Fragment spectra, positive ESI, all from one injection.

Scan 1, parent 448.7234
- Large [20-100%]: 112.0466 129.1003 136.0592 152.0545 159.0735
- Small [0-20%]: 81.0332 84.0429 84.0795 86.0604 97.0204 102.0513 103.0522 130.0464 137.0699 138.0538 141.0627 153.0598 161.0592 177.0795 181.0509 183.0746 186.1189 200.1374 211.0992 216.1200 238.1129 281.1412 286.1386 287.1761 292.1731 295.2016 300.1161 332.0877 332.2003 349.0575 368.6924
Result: Low-mass fragments fit 86.0604 C4H8NO+, 84.0795 C5H10N+. Formula: undetermined. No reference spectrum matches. tR 2.7 min.

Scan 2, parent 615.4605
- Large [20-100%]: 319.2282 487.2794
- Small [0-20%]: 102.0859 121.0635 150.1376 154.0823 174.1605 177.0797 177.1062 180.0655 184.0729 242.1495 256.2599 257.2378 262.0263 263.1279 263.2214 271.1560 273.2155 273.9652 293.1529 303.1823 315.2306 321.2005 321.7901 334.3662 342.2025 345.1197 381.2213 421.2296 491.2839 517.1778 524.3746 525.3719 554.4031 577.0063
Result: Composition C36H64NaO6+; not identified further. A better scan would help confirm this. tR 7.4 min.

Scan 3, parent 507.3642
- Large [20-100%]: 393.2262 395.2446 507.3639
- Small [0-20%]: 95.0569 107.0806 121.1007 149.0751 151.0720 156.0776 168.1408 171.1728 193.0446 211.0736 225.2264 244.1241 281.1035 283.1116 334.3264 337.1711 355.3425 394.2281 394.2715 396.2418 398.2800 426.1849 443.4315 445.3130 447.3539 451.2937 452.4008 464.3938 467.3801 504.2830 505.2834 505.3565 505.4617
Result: Low-mass fragments fit 121.1007 C9H13+, 107.0806 C3H11N2O2+. Formula: undetermined. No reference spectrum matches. tR 10.3 min.

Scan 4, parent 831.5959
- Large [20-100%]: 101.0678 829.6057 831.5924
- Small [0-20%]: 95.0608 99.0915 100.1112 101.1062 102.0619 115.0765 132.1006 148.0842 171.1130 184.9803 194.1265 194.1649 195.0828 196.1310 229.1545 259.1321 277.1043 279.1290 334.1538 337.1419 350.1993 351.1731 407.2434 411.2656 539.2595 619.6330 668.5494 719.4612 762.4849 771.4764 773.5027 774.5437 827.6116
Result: Low-mass fragments fit 101.1062 C5H13N2+, 100.1112 C6H14N+, 99.0915 C5H11N2+, 95.0608 C5H7N2+. Formula: undetermined. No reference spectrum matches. tR 11.5 min.

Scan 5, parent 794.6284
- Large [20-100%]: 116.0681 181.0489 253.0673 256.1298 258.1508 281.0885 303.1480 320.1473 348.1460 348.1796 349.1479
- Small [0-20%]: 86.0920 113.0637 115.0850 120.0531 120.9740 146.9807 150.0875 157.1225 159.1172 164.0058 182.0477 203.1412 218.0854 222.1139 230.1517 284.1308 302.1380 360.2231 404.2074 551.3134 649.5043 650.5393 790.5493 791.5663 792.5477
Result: Low-mass fragments fit 159.1172 C12H15+, 115.0850 C5H11N2O+. Formula: undetermined. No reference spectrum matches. tR 12.8 min.

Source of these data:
Organism listed for the study: Homo sapiens
Acquired on: maXis
Study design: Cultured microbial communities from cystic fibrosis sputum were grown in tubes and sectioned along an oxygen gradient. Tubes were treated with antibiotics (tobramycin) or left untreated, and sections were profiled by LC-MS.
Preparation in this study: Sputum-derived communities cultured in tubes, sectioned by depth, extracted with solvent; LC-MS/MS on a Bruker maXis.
Treatment: untreated
Material: sputum culture section
Data set: 3D WinCF Tubes
Keywords: cystic fibrosis
